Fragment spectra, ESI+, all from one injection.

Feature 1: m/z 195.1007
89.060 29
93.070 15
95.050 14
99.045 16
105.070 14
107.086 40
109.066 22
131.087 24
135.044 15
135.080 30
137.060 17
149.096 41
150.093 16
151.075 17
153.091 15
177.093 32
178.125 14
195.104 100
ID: Mass differences fit C2H2O to 153.091, CH2O2 to 149.096, C2H4O2 to 135.080. By mass alone: 149.096 C10H13O+, 135.080 C9H11O+, 107.086 C8H11+, 105.070 C8H9+, 99.045 C5H7O2+, 95.050 C6H7O+, 93.070 C7H9+, 89.060 C4H9O2+. No confident formula. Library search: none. Elutes at 98 s.

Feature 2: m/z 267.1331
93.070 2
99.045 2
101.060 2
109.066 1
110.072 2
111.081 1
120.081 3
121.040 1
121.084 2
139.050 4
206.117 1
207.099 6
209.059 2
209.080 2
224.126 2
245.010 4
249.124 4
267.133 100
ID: Mass differences fit H2O to 249.124. By mass alone: 139.050 C6H7N2O2+, 120.081 C8H10N+, 111.081 C7H11O+, 110.072 C5H8N3+, 109.066 C7H9O+, 101.060 C5H9O2+, 99.045 C5H7O2+, 93.070 C7H9+. No confident formula. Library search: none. Elutes at 102 s.

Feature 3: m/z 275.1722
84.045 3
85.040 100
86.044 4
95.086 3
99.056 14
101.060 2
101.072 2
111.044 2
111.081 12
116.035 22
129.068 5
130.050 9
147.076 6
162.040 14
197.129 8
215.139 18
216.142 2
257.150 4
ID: By mass alone: 147.076 C5H11N2O3+, 130.050 C5H8NO3+, 116.035 C4H6NO3+, 111.081 C7H11O+, 99.056 C4H7N2O+, 85.040 C3H5N2O+. No confident formula. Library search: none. Elutes at 104 s.

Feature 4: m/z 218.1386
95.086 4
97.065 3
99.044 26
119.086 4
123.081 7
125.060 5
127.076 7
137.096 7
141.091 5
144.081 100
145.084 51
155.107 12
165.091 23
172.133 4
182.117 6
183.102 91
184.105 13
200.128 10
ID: C10H20NO4+; most likely C10H16O4 as [M+NH4]+. No structure assigned. Elutes at 110 s.

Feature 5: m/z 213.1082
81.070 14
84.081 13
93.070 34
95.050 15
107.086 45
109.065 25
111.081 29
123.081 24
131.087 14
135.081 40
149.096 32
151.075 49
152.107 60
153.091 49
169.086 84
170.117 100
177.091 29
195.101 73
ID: No confident formula. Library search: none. Elutes at 97 s.

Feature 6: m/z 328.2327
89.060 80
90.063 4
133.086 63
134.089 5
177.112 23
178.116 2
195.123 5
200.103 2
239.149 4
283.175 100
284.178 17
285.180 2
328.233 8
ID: Tentatively CCOCCOCCOCCOCCOCCOCCO (C14H30O7, [M+NH4]+). Class: Organooxygen compounds. Elutes at 105 s.
Structure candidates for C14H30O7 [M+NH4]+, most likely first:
  CCOCCOCCOCCOCCOCCOCCO 62%
  other 38%
Annotated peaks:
  328.233: C14H34NO7+ precursor
  283.175: C12H27O7+
  239.149: C10H23O6+
  195.123: C8H19O5+
  177.112: C8H17O4+
  133.086: C6H13O3+
  89.060: C4H9O2+

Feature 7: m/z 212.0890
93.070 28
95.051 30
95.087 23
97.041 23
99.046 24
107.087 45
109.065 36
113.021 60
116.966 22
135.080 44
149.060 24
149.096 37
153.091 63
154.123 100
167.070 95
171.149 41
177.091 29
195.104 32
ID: No confident formula. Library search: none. Elutes at 106 s.

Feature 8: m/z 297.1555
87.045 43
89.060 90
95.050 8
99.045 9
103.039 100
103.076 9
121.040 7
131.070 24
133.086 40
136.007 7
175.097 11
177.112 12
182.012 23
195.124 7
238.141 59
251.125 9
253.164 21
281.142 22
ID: Probably not a sample metabolite as such: magnesium adduct ion, MgC17H23NO2+. Elutes at 112 s.

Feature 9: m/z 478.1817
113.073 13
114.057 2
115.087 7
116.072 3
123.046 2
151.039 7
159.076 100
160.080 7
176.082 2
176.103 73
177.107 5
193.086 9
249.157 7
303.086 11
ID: By mass alone: 159.076 C6H11N2O3+, 115.087 C5H11N2O+. No confident formula. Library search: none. Elutes at 97 s.

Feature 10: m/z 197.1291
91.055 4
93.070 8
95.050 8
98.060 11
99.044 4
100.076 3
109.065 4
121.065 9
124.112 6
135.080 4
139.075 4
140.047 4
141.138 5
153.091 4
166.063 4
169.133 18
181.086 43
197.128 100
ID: Ion formula probably C10H17N2O2+. Elutes at 105 s.
Annotated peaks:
  197.128: C10H17N2O2+ precursor
  169.133: C9H17N2O+
  153.091: C9H13O2+
  141.138: C8H17N2+
  139.075: C8H11O2+
  135.080: C9H11O+
  124.112: C8H14N+
  121.065: C8H9O+
  109.065: C7H9O+
  100.076: C5H10NO+
  99.044: C5H7O2+
  98.060: C5H8NO+
  95.050: C6H7O+
  93.070: C7H9+
  91.055: C7H7+

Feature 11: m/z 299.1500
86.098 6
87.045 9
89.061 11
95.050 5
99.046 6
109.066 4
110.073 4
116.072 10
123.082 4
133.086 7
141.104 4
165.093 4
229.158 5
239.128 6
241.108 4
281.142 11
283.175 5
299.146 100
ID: Mass differences fit C2H4O2 to 239.128. By mass alone: 133.086 C6H13O3+, 95.050 C6H7O+, 87.045 C4H7O2+. No confident formula. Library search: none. Elutes at 98 s.

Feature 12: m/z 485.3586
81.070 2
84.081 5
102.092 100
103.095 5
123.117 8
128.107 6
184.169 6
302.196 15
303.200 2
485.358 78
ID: Likely CC1(C)CC(OC(=O)CCC(=O)OC2CC(C)(C)N(CCO)C(C)(C)C2)CC(C)(C)N1CCO (C26H48N2O6, [M+H]+). Class: Piperidines. Elutes at 104 s.
Structure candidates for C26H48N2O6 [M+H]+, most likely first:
  CC1(C)CC(OC(=O)CCC(=O)OC2CC(C)(C)N(CCO)C(C)(C)C2)CC(C)(C)N1CCO 72%
  CCON1C(C)(C)CC(OC(=O)CCC(=O)OC2CC(C)(C)N(OCC)C(C)(C)C2)CC1(C)C 4%
  other 24%
Annotated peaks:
  485.358: C26H49N2O6+ precursor
  302.196: C15H28NO5+ (piece *OC(=O)CCC(=O)OC1CC(C)(C)N(CCO)C(C)(C)C1)
  184.169: C11H22NO+ (piece *C1CC(C)(C)N(CCO)C(C)(C)C1)
  128.107: C7H14NO+
  123.117: C9H15+
  102.092: C5H12NO+
  84.081: C5H10N+ tetrahydropyridinium (piperidine type)

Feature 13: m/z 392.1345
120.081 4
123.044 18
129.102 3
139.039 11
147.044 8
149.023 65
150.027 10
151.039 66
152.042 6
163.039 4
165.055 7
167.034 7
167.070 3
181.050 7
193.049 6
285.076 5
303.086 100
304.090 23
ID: C19H22NO8+; most likely C19H18O8 as [M+NH4]+. No structure assigned. Elutes at 103 s.
Annotated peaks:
  303.086: C16H15O6+
  285.076: C16H13O5+
  193.049: C10H9O4+
  181.050: C9H9O4+
  167.034: C8H7O4+
  165.055: C9H9O3+
  163.039: C9H7O3+
  151.039: C8H7O3+
  149.023: C8H5O3+
  147.044: C9H7O2+
  139.039: C7H7O3+
  123.044: C7H7O2+

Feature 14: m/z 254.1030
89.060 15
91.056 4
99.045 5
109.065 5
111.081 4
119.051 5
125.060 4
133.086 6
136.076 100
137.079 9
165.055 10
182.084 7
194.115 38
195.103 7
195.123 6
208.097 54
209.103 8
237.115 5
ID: Likely N-Lactoyl-tyrosine (N-Lac-Tyr), CC(O)C(=O)NC(Cc1ccc(O)cc1)C(=O)O (C12H15NO5, [M+H]+). Class: Carboxylic acids and derivatives. Elutes at 109 s.
Structure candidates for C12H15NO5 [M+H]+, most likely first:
  N-Lactoyl-tyrosine (N-Lac-Tyr), CC(O)C(=O)NC(Cc1ccc(O)cc1)C(=O)O 82%
  other 18%
Annotated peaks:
  208.097: C11H14NO3+
  165.055: C9H9O3+ (piece *C(Cc1ccc(O)cc1)C(=O)O)
  136.076: C8H10NO+ tyrosine immonium
  133.086: C6H13O3+
  109.065: C7H9O+ (piece *Cc1ccc(O)cc1)
  99.045: C5H7O2+
  89.060: C4H9O2+

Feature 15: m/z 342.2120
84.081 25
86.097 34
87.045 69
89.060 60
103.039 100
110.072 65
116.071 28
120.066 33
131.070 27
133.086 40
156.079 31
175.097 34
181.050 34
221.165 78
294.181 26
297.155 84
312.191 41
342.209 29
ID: Ion formula probably C14H32NO8+. Elutes at 103 s.
Annotated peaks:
  342.209: C14H32NO8+ precursor
  297.155: C12H25O8+
  181.050: C9H9O4+
  175.097: C8H15O4+
  133.086: C6H13O3+
  131.070: C6H11O3+
  120.066: C4H10NO3+
  116.071: C5H10NO2+
  103.039: C4H7O3+
  89.060: C4H9O2+
  87.045: C4H7O2+
  86.097: C5H12N+
  84.081: C5H10N+

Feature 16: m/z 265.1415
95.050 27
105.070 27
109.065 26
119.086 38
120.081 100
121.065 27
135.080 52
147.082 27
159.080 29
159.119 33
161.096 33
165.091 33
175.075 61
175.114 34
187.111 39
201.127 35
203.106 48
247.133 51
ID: By mass alone: 135.080 C9H11O+, 120.081 C8H10N+, 109.065 C7H9O+, 95.050 C6H7O+. No confident formula. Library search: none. Elutes at 107 s.

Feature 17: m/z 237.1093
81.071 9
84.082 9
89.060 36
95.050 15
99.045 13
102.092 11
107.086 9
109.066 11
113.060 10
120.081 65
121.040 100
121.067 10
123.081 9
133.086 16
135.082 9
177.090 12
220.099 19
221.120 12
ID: By mass alone: 133.086 C6H13O3+, 123.081 C8H11O+, 113.060 C6H9O2+, 107.086 C8H11+, 102.092 C5H12NO+, 99.045 C5H7O2+, 95.050 C6H7O+, 89.060 C4H9O2+, 81.071 C6H9+. No confident formula. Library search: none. Elutes at 110 s.

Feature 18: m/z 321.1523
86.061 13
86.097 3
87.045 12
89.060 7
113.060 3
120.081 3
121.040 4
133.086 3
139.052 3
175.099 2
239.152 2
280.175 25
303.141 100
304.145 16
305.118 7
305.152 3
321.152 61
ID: Ion formula probably C12H26NaO8+. This ion alone may not settle the call. Elutes at 101 s.
Annotated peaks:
  321.152: C12H26NaO8+ precursor
  303.141: C12H24NaO7+
  89.060: C4H9O2+
  87.045: C4H7O2+

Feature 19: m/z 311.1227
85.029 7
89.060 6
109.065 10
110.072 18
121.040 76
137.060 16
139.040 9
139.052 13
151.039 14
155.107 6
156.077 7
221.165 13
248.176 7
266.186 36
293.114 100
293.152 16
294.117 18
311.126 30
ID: Mass differences fit H2O to 293.114. By mass alone: 156.077 C6H10N3O2+, 155.107 C9H15O2+, 109.065 C7H9O+, 89.060 C4H9O2+, 85.029 C4H5O2+. No confident formula. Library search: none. Elutes at 104 s.

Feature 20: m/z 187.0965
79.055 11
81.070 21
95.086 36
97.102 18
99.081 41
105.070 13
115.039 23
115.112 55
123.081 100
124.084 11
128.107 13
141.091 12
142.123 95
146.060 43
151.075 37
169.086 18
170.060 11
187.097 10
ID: C9H15O4+; most likely C9H14O4 as [M+H]+. No structure assigned. This scan alone may not settle the call. Elutes at 108 s.
Annotated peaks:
  187.097: C9H15O4+ precursor
  169.086: C9H13O3+
  151.075: C9H11O2+
  141.091: C8H13O2+
  123.081: C8H11O+
  115.112: C7H15O+
  115.039: C5H7O3+
  105.070: C8H9+
  99.081: C6H11O+
  97.102: C7H13+
  95.086: C7H11+
  81.070: C6H9+
  79.055: C6H7+

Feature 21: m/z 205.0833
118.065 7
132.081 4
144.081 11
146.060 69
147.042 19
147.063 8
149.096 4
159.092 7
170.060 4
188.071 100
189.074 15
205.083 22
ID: Ion formula probably C10H14NaO3+. Much of the strong signal is not assigned to this ion. Elutes at 99 s.

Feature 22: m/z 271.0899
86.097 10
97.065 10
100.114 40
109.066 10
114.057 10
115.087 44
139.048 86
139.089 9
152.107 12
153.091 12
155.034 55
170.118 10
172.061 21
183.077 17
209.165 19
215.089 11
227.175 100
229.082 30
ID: Mass differences fit C5H8O4 to 139.048. By mass alone: 115.087 C5H11N2O+, 86.097 C5H12N+. No confident formula. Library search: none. Elutes at 98 s.

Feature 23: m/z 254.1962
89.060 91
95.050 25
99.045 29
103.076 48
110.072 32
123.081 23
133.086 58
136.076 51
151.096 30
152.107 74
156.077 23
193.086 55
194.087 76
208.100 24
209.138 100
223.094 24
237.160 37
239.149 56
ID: Ion formula probably C11H28NO5+. This scan alone may not settle the call. Elutes at 100 s.

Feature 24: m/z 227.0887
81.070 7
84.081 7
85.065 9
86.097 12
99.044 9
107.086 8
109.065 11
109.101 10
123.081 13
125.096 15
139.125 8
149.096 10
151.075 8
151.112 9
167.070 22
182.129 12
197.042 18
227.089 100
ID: By mass alone: 125.096 C8H13O+, 99.044 C5H7O2+, 85.065 C5H9O+, 81.070 C6H9+. No confident formula. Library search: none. Elutes at 106 s.

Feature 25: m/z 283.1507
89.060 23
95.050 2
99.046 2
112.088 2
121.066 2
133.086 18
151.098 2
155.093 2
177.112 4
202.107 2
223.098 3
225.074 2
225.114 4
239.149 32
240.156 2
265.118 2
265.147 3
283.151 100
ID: Ion formula probably C13H24NaO5+. This scan alone may not settle the call. Elutes at 97 s.
Annotated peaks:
  283.151: C13H24NaO5+ precursor
  225.074: C9H14NaO5+
  177.112: C8H17O4+
  133.086: C6H13O3+
  95.050: C6H7O+
  89.060: C4H9O2+

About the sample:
Listed for the study as a whole: Homo sapiens, environmental samples
Acquired on: Orbitrap (Q-Exactive)
Study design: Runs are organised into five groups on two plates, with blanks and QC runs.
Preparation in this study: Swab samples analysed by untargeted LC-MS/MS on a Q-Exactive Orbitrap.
Run details: material: swab
